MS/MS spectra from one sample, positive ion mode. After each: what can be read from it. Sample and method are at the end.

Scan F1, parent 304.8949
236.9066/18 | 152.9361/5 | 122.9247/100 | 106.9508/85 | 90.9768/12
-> Reads as inorganic or metal-containing ion. It comes off at 54 s.

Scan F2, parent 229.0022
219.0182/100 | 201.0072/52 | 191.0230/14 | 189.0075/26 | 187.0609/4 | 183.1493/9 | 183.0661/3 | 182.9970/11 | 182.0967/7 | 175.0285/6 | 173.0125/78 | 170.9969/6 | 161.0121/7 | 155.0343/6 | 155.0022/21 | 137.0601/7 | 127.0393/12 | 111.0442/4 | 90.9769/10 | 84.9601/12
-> Reads as metal adduct ion. It comes off at 52 s.

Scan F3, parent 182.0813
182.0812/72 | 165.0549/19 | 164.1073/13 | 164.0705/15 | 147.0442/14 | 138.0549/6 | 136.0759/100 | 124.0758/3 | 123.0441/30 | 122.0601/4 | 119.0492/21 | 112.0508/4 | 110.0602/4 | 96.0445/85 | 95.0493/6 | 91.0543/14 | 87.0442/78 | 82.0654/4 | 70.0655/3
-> [M+H]+ of C9H11NO3; best candidate, uncertain: Tyrosine, NC(Cc1ccc(O)cc1)C(=O)O. It comes off at 72 s.
Assigned peaks: m/z 182.0812 precursor | m/z 165.0549 C9H9O3+ loss of NH3 | m/z 164.0705 C9H10NO2+ loss of H2O | m/z 147.0442 C9H7O2+ loss of H2O + NH3 | m/z 138.0549 C7H8NO2+ loss of C2H4O | m/z 136.0759 C8H10NO+ loss of CH2O2 | m/z 123.0441 C7H7O2+ loss of C2H5NO | m/z 122.0601 C7H8NO+ loss of C2H4O2 | m/z 119.0492 C8H7O+ loss of CH5NO2 | m/z 110.0602 C6H8NO+ loss of C3H4O2 | m/z 96.0445 C5H6NO+ loss of C4H6O2 | m/z 95.0493 C6H7O+ loss of C3H5NO2 | m/z 91.0543 C7H7+ loss of C2H5NO3 | m/z 87.0442 C4H7O2+ loss of C5H5NO
Ranked candidates for C9H11NO3 [M+H]+: Tyrosine, NC(Cc1ccc(O)cc1)C(=O)O: 65% | none of these: 35%

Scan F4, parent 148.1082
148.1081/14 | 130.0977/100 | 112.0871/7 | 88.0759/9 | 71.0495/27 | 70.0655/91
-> [M+H]+ of C5H13N3O2, probably 2-(4,4-dihydroxybutyl)guanidine, NC(N)=NCCCC(O)O. Class: Organonitrogen compounds. It comes off at 64 s.
Assigned peaks: m/z 148.1081 precursor | m/z 130.0977 C5H12N3O+ loss of H2O | m/z 112.0871 C5H10N3+ loss of 2 H2O | m/z 88.0759 C4H10NO+ loss of CH4N2O | m/z 71.0495 C4H7O+ loss of CH7N3O | m/z 70.0655 C4H8N+ loss of CH6N2O2
Ranked candidates for C5H13N3O2 [M+H]+: 2-(4,4-dihydroxybutyl)guanidine, NC(N)=NCCCC(O)O: 72% | none of these: 28%

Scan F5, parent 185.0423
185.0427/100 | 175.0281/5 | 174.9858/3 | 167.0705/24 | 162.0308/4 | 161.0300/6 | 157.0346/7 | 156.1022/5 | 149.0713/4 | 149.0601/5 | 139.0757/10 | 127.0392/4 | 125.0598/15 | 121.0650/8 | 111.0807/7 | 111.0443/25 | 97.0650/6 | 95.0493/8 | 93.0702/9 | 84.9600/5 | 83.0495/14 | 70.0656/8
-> By mass alone: 83.0495 C5H7O+. It comes off at 54 s.

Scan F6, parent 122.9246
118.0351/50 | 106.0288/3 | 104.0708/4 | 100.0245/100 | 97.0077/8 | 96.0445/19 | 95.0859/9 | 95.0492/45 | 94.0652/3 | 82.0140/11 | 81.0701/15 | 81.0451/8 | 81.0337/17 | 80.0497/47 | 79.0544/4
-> Not annotated. It comes off at 54 s.

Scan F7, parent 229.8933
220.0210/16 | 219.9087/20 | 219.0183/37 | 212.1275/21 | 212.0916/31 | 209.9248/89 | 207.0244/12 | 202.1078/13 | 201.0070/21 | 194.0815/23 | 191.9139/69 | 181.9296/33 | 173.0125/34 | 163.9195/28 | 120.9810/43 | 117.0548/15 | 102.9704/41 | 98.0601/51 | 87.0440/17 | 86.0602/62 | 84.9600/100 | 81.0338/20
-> Reads as inorganic or metal-containing ion. A better scan would help confirm this. It comes off at 52 s.

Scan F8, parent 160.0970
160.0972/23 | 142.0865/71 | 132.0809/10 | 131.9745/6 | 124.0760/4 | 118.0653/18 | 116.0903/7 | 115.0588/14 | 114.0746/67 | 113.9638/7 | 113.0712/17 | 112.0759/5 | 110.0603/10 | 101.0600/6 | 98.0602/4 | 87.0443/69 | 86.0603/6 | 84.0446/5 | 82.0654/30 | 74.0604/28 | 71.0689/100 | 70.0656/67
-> Ion C7H14NO3+, likely [M+H]+ of C7H13NO3; structure open. It comes off at 64 s.
Assigned peaks: m/z 160.0972 precursor | m/z 142.0865 C7H12NO2+ loss of H2O | m/z 112.0759 C6H10NO+ loss of CH4O2 | m/z 110.0603 C6H8NO+ loss of CH6O2 | m/z 101.0600 C5H9O2+ loss of C2H5NO | m/z 87.0443 C4H7O2+ loss of C3H7NO | m/z 86.0603 C4H8NO+ loss of C3H6O2 | m/z 84.0446 C4H6NO+ loss of C3H8O2 | m/z 82.0654 C5H8N+ loss of C2H6O3 | m/z 74.0604 C3H8NO+ loss of C4H6O2 | m/z 70.0656 C4H8N+ loss of C3H6O3

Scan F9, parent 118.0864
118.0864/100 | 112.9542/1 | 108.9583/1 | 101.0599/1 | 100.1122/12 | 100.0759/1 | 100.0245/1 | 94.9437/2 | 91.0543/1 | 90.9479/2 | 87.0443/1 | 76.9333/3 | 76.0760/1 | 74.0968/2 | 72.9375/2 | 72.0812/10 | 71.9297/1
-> The ion is C5H12NO2+. It comes off at 62 s.

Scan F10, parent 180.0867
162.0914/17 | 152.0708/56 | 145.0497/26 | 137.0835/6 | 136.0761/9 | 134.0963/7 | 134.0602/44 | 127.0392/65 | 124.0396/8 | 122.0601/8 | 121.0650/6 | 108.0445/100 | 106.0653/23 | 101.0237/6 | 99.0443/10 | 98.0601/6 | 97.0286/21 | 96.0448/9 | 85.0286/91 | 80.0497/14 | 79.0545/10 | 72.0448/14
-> Ion formula probably C6H14NO5+. A better scan would help confirm this. It comes off at 69 s.
Assigned peaks: m/z 145.0497 C6H9O4+ loss of H2O + NH3 | m/z 127.0392 C6H7O3+ loss of 2 H2O + NH3 | m/z 108.0445 C6H6NO+ loss of H8O4 | m/z 101.0237 C4H5O3+ loss of C2H9NO2 | m/z 99.0443 C5H7O2+ loss of CH7NO3 | m/z 98.0601 C5H8NO+ loss of CH6O4 | m/z 97.0286 C5H5O2+ loss of CH9NO3 | m/z 96.0448 C5H6NO+ loss of CH8O4 | m/z 85.0286 C4H5O2+ loss of C2H9NO3 | m/z 80.0497 C5H6N+ | m/z 72.0448 C3H6NO+
Ranked candidates for C6H13NO5 [M+H]+: 2-amino-6-(hydroxymethyl)oxane-3,4,5-triol, NC1OC(CO)C(O)C(O)C1O: 23% | Scyllo-inosamine, NC1C(O)C(O)C(O)C(O)C1O: 3% | none of these: 74%

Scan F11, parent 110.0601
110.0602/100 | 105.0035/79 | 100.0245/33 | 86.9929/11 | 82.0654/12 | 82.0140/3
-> The ion is C6H8NO+. Much of the strong signal is not assigned to this ion. It comes off at 53 s.

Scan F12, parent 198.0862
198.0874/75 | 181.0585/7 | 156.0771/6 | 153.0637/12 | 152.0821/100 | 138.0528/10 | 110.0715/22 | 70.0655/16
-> Ion C8H12N3O3+, likely [M+H]+ of C8H11N3O3; structure open. Class: Carboxylic acids and derivatives. It comes off at 66 s.
Assigned peaks: m/z 198.0874 precursor | m/z 156.0771 C6H10N3O2+ loss of C2H2O | m/z 152.0821 C7H10N3O+ loss of CH2O2 | m/z 110.0715 C5H8N3+ loss of C3H4O3 | m/z 70.0655 C4H8N+
Ranked candidates for C8H11N3O3 [M+H]+: N-Acetylhistidine, CC(=O)NC(Cc1cnc[nH]1)C(=O)O: 23% | none of these: 77%

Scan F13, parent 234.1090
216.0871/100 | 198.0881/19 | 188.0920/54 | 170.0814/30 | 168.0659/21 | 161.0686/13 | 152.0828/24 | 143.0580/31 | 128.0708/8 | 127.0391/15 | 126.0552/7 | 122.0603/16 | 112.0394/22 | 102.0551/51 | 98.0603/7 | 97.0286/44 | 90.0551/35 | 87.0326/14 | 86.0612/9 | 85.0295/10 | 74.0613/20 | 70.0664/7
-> Ion C8H16N3O5+, likely [M+H]+ of C8H15N3O5; structure open. Class: Carboxylic acids and derivatives. It comes off at 64 s.
Assigned peaks: m/z 198.0881 C8H12N3O3+ loss of 2 H2O | m/z 152.0828 C7H10N3O+ loss of CH6O4 | m/z 128.0708 C6H10NO2+ | m/z 127.0391 C6H7O3+ | m/z 126.0552 C6H8NO2+ | m/z 122.0603 C7H8NO+ | m/z 112.0394 C5H6NO2+ | m/z 102.0551 C4H8NO2+ | m/z 98.0603 C5H8NO+ | m/z 97.0286 C5H5O2+ | m/z 90.0551 C3H8NO2+ | m/z 86.0612 C4H8NO+
Ranked candidates for C8H15N3O5 [M+H]+: Asn-Thr, CC(O)C(NC(=O)C(N)CC(N)=O)C(=O)O: 41% | none of these: 59%

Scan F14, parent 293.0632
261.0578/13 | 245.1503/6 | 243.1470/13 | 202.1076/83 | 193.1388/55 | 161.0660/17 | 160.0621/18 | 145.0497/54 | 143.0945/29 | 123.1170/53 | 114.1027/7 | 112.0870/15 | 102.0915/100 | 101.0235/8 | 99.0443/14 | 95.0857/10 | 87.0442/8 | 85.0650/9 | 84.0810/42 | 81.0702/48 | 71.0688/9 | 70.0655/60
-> By mass alone: 160.0621 C7H6N5+, 145.0497 C6H9O4+, 114.1027 C5H12N3+, 112.0870 C5H10N3+, 102.0915 C5H12NO+, 101.0235 C4H5O3+, 99.0443 C5H7O2+, 95.0857 C7H11+, 87.0442 C4H7O2+, 85.0650 C5H9O+, 84.0810 C5H10N+, 81.0702 C6H9+, 70.0655 C4H8N+. It comes off at 71 s.

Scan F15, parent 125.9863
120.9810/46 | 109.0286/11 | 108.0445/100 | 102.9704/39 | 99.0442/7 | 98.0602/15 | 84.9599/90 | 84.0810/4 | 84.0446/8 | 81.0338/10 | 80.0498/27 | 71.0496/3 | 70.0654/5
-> Probably not a sample metabolite as such: calcium adduct ion, CaC3H4NO2+. It comes off at 57 s.

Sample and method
Sample origin: Solanum lycopersicum
MS platform: Q Exactive
Method: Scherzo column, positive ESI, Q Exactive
Material: Seed
Extract: methanol-water (1:1)
Dataset: Tomato Endophyte Positive Mode
